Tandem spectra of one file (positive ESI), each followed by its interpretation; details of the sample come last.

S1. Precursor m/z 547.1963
85.8948 26
87.9893 24
107.0495 28
119.0493 135 C8H7O+
147.0440 999 C9H7O2+
160.9241 33
167.0704 110 C9H11O3+
192.1937 28
231.1027 49 C14H15O3+
248.0825 31
291.1017 99 C19H15O3+
305.0776 25
337.1065 32
368.1251 37
383.1501 415 C22H23O6+
-> Ion C31H31O9+, likely [M+H]+ of C31H30O9; structure open. Estimated probability 0.72. Elutes at 4.6 min.

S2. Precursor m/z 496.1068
107.0104 81 C4H4NaO2+
127.0002 621 C3H4NaO4+
140.0085 94
141.0524 276 C5H10NaO3+
169.0108 640 C5H6NaO5+
169.0473 729 C6H10NaO4+
183.0267 122 C6H8NaO5+
184.0344 73
186.0149 52 C8H5NNaO3+
209.0431 78
211.0224 76
213.0359 57 C7H10NaO6+
216.0264 58 C9H7NNaO4+
227.0532 559 C8H12NaO6+
241.8990 52
243.0477 252 C8H12NaO7+
246.0377 48 C10H9NNaO5+
255.0470 209 C9H12NaO7+
271.0421 392 C9H12NaO8+
272.0490 65
345.2231 57
362.0852 66
465.0884 999 C18H20NNaO12+•
-> Ion C19H23NNaO13+, likely [M+Na]+ of C19H23NO13; structure open. This ion alone may not settle the call. Estimated probability 0.86. Elutes at 2.7 min.

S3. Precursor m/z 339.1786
99.7281 50
119.4486 44
131.7685 44
227.0529 669 C8H12NaO6+
253.6252 45
281.1358 174 C13H22NaO5+ loss of C3H6O
339.1781 999 C16H28NaO6+ (precursor)
-> Ion C16H28NaO6+, likely [M+Na]+ of C16H28O6; structure open. Estimated probability 0.98. Elutes at 4.9 min.

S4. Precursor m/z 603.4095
81.0699 9 C6H9+
95.0856 14 C7H11+
106.0082 7
115.8616 6
135.1167 7
137.8420 7
154.0840 32
232.1548 6
259.1783 7
267.1680 7
278.1732 33
339.7574 7
345.2511 31
391.2566 196
458.3350 30
503.3469 8
504.3411 214
583.3989 7
603.4095 999 C30H60NaO10+ (precursor)
-> Best ion formula, uncertain: C30H60NaO10+. This ion alone may not settle the call. Estimated probability 0.71. Elutes at 5.3 min.

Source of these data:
Species: Zea mays
Mass spectrometer: Q-Exactive
Preparation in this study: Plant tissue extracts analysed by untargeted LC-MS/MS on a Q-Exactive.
Material: root
Treatment: uninoculated control
Time: time point T4
Dataset: Corn Time Laps II
